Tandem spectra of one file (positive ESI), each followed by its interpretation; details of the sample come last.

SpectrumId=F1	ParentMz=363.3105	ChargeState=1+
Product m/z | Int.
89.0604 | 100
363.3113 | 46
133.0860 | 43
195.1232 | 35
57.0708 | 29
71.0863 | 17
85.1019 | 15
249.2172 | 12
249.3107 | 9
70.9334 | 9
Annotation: Likely 3,6,9,12-Tetraoxatetracosan-1-ol, CCCCCCCCCCCCOCCOCCOCCOCCO or a close isomer (C20H42O5, [M+H]+). Class: Organooxygen compounds. Retention time: 407 s.
Peak formulas, by exact mass: 363.3113 precursor; 195.1232 C8H19O5+ (C12H24 lost); 85.1019 C6H13+; 71.0863 C5H11+; 57.0708 C4H9+
Candidates for C20H42O5 [M+H]+, with the chance of each: 0.85 3,6,9,12-Tetraoxatetracosan-1-ol, CCCCCCCCCCCCOCCOCCOCCOCCO; 0.15 something else

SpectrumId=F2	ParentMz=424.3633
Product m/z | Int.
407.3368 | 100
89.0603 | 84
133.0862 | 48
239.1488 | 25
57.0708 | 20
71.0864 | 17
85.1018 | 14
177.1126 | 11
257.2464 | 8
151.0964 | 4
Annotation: The ion is C22H50NO6+. Retention time: 410 s.
Peak formulas, by exact mass: 151.0964 C6H15O4+; 85.1018 C6H13+; 71.0864 C5H11+; 57.0708 C4H9+

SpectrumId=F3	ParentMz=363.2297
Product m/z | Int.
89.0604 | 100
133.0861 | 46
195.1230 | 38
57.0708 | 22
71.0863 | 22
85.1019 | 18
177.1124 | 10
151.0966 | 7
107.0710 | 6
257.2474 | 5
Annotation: By mass alone: 133.0861 C6H13O3+, 107.0710 C4H11O3+, 89.0604 C4H9O2+, 85.1019 C6H13+, 71.0863 C5H11+. Retention time: 411 s.

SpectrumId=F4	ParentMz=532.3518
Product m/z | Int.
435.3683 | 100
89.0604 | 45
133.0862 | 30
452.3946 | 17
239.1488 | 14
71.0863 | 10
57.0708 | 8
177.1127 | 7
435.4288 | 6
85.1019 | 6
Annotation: The ion is C24H54NO9S+. Retention time: 412 s.

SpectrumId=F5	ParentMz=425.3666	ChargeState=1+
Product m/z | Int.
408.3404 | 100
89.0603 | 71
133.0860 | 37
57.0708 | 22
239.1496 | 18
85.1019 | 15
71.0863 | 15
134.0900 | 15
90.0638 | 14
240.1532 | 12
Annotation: Tentative composition C22H50NO6+. The selected precursor is its M+1 isotope peak. Retention time: 415 s.

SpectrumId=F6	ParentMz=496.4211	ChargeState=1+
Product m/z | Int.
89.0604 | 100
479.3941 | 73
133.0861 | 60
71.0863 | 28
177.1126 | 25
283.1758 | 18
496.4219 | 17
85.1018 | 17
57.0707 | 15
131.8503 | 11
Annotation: [M+NH4]+ of C26H54O7; a weak lead is 3,6,9,12,15,18-Hexaoxadotriacontan-1-ol, CCCCCCCCCCCCCCOCCOCCOCCOCCOCCOCCO or something close to it. Class: Organooxygen compounds. Retention time: 417 s.
Peak formulas, by exact mass: 496.4219 precursor; 283.1758 C12H27O7+; 85.1018 C6H13+; 71.0863 C5H11+; 57.0707 C4H9+
Candidates for C26H54O7 [M+NH4]+, with the chance of each: 0.34 3,6,9,12,15,18-Hexaoxadotriacontan-1-ol, CCCCCCCCCCCCCCOCCOCCOCCOCCOCCOCCO; 0.66 something else

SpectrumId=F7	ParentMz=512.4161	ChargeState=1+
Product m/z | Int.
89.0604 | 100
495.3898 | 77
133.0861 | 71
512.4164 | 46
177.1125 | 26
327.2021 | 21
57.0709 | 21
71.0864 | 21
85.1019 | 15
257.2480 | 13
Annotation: [M+NH4]+ of C26H54O8; a weak lead is Dodecylheptaglycol, CCCCCCCCCCCCOCCOCCOCCOCCOCCOCCOCCO or something close to it. Retention time: 418 s.
Peak formulas, by exact mass: 512.4164 precursor; 327.2021 C14H31O8+ (C12H27N lost); 257.2480 C16H33O2+; 177.1125 C8H17O4+; 133.0861 C6H13O3+; 89.0604 C4H9O2+; 85.1019 C6H13+; 71.0864 C5H11+; 57.0709 C4H9+
Candidates for C26H54O8 [M+NH4]+, with the chance of each: 0.67 Dodecylheptaglycol, CCCCCCCCCCCCOCCOCCOCCOCCOCCOCCOCCO; 0.33 something else

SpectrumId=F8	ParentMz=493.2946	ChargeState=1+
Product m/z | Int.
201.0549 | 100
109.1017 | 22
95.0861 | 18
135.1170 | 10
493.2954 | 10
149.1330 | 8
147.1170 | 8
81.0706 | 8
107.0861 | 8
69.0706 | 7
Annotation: Candidate ion formulas, none certain: C23H45N2O7S+ (score 0.11, explains 69%). By mass alone: 149.1330 C11H17+, 135.1170 C10H15+, 109.1017 C8H13+, 107.0861 C8H11+, 95.0861 C7H11+, 81.0706 C6H9+, 69.0706 C5H9+. Retention time: 420 s.

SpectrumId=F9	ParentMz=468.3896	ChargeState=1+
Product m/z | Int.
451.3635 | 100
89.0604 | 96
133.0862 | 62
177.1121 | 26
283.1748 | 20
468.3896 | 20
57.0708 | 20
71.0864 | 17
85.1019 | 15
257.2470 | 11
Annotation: The ion is C24H54NO7+. Retention time: 422 s.
Peak formulas, by exact mass: 468.3896 precursor; 85.1019 C6H13+; 71.0864 C5H11+; 57.0708 C4H9+

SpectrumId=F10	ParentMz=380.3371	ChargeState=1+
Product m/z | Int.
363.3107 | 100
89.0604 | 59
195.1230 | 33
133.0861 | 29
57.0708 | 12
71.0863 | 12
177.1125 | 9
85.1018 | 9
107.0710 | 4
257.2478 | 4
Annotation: The ion is C20H46NO5+. Retention time: 426 s.
Peak formulas, by exact mass: 195.1230 C8H19O5+ (C12H27N lost); 107.0710 C4H11O3+; 85.1018 C6H13+; 71.0863 C5H11+; 57.0708 C4H9+

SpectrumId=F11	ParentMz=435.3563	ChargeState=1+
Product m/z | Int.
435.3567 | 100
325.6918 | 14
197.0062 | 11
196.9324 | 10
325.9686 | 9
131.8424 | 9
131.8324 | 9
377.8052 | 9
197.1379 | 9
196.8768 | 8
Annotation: The ion is C24H48N2NaO3+. Another ion of the same compound would help confirm this. Retention time: 447 s.

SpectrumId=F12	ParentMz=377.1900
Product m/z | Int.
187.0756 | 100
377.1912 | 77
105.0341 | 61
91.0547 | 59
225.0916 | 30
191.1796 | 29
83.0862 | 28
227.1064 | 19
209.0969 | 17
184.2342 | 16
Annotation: By mass alone: 91.0547 C7H7+, 83.0862 C6H11+. Retention time: 448 s.

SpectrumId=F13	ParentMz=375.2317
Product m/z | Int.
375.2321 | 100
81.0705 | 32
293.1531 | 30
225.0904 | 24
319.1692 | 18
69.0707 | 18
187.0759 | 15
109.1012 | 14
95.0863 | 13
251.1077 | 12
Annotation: Tentative composition C26H31O2+. This scan alone may not settle the call. Retention time: 457 s.

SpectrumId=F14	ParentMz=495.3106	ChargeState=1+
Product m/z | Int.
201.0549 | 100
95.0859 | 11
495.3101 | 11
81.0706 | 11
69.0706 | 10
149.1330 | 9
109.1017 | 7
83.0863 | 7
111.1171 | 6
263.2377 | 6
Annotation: By mass alone: 149.1330 C11H17+, 111.1171 C8H15+, 109.1017 C8H13+, 95.0859 C7H11+, 83.0863 C6H11+, 81.0706 C6H9+, 69.0706 C5H9+. Retention time: 458 s.

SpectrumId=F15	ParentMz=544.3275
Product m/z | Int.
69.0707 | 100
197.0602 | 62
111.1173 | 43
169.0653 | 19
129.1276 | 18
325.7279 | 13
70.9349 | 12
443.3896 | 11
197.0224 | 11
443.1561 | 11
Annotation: Tentative composition C31H46NO7+. Retention time: 459 s.
Peak formulas, by exact mass: 197.0602 C13H9O2+; 169.0653 C12H9O+; 129.1276 C8H17O+; 111.1173 C8H15+; 69.0707 C5H9+

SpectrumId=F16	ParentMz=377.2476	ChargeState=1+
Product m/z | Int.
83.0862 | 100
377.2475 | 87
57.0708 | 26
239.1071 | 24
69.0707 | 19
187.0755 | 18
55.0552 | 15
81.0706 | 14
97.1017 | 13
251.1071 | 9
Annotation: Candidate ion formulas, none certain: C26H33O2+ (score 0.69, explains 47%). If C26H33O2+: fragments: 251.1071 C17H15O2+, 239.1071 C16H15O2+, 187.0755 C12H11O2+, 97.1017 C7H13+, 83.0862 C6H11+, 81.0706 C6H9+, 69.0707 C5H9+, 57.0708 C4H9+, 55.0552 C4H7+. Retention time: 465 s.

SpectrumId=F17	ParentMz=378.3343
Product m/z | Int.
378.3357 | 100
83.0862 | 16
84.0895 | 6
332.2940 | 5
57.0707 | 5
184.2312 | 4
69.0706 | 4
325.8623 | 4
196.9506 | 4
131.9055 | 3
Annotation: Precursor loses C2H6O to 332.2940. By mass alone: 83.0862 C6H11+, 69.0706 C5H9+. Retention time: 470 s.

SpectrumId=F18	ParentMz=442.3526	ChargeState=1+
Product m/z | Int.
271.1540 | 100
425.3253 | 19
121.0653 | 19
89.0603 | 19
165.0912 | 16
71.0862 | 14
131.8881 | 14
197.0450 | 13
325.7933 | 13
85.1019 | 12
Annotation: Tentative composition C25H48NO5+. Retention time: 474 s.

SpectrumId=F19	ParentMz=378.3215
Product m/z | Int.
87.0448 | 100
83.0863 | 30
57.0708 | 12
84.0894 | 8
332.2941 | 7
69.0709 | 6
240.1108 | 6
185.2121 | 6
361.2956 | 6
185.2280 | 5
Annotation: Tentative composition C20H44NO5+. Retention time: 475 s.
Peak formulas, by exact mass: 361.2956 C20H41O5+ (NH3 lost); 185.2280 C13H29+ (C7H15NO5 lost); 87.0448 C4H7O2+; 83.0863 C6H11+; 69.0709 C5H9+; 57.0708 C4H9+

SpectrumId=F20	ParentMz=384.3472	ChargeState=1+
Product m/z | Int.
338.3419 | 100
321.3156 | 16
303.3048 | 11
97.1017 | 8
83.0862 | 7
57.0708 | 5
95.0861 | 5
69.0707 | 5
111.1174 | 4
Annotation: The ion is C23H46NO3+. Retention time: 484 s.

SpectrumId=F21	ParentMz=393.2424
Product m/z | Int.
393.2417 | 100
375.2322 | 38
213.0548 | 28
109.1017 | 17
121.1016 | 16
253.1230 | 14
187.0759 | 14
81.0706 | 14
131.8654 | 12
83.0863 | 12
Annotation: Precursor loses H2O to 375.2322. By mass alone: 121.1016 C9H13+, 109.1017 C8H13+, 83.0863 C6H11+, 81.0706 C6H9+. Retention time: 484 s.

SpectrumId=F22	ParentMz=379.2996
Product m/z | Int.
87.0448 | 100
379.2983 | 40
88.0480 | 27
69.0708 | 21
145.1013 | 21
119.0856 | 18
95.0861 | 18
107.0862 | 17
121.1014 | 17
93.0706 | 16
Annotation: By mass alone: 121.1014 C9H13+, 119.0856 C9H11+, 107.0862 C8H11+, 95.0861 C7H11+, 93.0706 C7H9+, 87.0448 C4H7O2+. Retention time: 489 s.

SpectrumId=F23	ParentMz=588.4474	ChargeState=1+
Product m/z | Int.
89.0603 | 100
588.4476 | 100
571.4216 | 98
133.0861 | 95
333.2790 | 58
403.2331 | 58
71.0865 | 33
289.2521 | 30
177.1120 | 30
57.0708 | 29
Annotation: [M+NH4]+ of C32H58O8; a weak lead is CCCCCCCCCCCCc1ccc(OCCOCCOCCOCCOCCOCCOCCO)cc1 or something close to it. Retention time: 506 s.
Peak formulas, by exact mass: 588.4476 precursor; 571.4216 C32H59O8+ (NH3 lost); 71.0865 C5H11+; 57.0708 C4H9+
Candidates for C32H58O8 [M+NH4]+, with the chance of each: 0.09 CCCCCCCCCCCCc1ccc(OCCOCCOCCOCCOCCOCCOCCO)cc1; 0.03 CCCCCCCCCCC(C)c1ccc(OCCOCCOCCOCCOCCOCCOCCO)cc1 (in silico); 0.88 something else

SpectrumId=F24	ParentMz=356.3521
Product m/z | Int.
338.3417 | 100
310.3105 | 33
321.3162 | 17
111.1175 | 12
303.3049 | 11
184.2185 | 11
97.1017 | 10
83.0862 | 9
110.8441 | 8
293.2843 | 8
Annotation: The ion is C22H46NO2+. Retention time: 506 s.

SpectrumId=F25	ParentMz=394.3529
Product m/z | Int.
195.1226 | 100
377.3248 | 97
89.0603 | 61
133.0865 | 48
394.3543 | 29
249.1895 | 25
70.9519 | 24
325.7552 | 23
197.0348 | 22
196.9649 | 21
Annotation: Tentative composition C21H48NO5+. This spectrum alone may not be enough to confirm it. Retention time: 508 s.

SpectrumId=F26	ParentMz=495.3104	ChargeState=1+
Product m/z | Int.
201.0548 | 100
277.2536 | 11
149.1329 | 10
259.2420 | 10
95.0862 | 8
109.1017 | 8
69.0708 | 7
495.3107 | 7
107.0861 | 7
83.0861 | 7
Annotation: By mass alone: 149.1329 C11H17+, 109.1017 C8H13+, 107.0861 C8H11+, 95.0862 C7H11+, 83.0861 C6H11+. Retention time: 508 s.

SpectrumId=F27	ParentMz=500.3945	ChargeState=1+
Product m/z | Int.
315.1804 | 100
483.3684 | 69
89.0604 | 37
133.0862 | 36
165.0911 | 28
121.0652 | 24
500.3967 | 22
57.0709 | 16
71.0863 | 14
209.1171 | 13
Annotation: The ion is C28H54NO6+. Retention time: 510 s.

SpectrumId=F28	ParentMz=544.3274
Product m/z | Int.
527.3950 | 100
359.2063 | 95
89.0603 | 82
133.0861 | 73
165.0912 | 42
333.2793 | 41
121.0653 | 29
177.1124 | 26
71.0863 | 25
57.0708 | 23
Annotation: By mass alone: 133.0861 C6H13O3+, 121.0653 C8H9O+, 89.0603 C4H9O2+, 71.0863 C5H11+. Retention time: 514 s.

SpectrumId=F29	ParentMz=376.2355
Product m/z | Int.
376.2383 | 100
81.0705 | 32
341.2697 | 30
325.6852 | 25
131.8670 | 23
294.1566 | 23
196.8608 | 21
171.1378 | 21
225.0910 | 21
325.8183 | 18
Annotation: Tentative composition C26H31O2+. The selected precursor is its M+1 isotope peak. Retention time: 514 s.

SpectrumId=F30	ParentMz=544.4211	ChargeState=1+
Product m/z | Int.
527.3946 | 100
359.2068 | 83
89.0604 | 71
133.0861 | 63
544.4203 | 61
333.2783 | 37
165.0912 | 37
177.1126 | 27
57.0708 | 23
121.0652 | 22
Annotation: Ion C30H58NO7+, likely [M+NH4]+ of C30H54O7; structure open. Class: Benzene and substituted derivatives. Retention time: 515 s.
Peak formulas, by exact mass: 544.4203 precursor; 165.0912 C10H13O2+; 121.0652 C8H9O+; 57.0708 C4H9+

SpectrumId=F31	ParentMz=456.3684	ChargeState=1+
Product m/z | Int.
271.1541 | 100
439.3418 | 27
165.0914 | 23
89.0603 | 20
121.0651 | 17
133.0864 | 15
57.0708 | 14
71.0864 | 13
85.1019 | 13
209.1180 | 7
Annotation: Ion C26H50NO5+, likely [M+NH4]+ of C26H46O5; structure open. Retention time: 516 s.

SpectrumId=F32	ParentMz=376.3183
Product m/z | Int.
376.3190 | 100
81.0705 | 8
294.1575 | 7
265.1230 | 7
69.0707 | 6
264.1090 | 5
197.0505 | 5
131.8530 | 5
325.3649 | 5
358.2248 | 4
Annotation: Tentative composition C22H43NNaO2+. Another ion of the same compound would help confirm this. Retention time: 523 s.

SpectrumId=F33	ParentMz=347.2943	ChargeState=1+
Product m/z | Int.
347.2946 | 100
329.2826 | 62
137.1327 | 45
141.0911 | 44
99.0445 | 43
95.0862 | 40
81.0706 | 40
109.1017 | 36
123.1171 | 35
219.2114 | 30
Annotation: By mass alone: 137.1327 C10H17+, 123.1171 C9H15+, 109.1017 C8H13+, 99.0445 C5H7O2+, 95.0862 C7H11+, 81.0706 C6H9+. Retention time: 526 s.

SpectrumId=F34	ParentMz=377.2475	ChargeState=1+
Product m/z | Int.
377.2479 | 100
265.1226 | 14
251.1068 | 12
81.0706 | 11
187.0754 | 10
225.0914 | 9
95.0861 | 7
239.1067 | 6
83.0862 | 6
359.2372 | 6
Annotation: Tentative composition C26H33O2+. Retention time: 526 s.
Peak formulas, by exact mass: 377.2479 precursor; 265.1226 C18H17O2+ (C8H16 lost); 225.0914 C15H13O2+ (C11H20 lost); 187.0754 C12H11O2+ (C14H22 lost); 95.0861 C7H11+; 83.0862 C6H11+; 81.0706 C6H9+
Candidates for C26H32O2 [M+H]+, with the chance of each: 0.38 CC(C)=CCCC(C)=CCCC(C)=CCC1=C(C)C(=O)c2ccccc2C1=O; 0.08 CC(C)=CCCC(C)=CCCC1(C)C=Cc2c(C)c(O)c3ccccc3c2O1; 0.54 something else

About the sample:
Species: Halapricum desulfurican
Instrument: Q Exactive
Run details: material: archaeal cells, intact polar lipids; strain: HSR12-1
Project: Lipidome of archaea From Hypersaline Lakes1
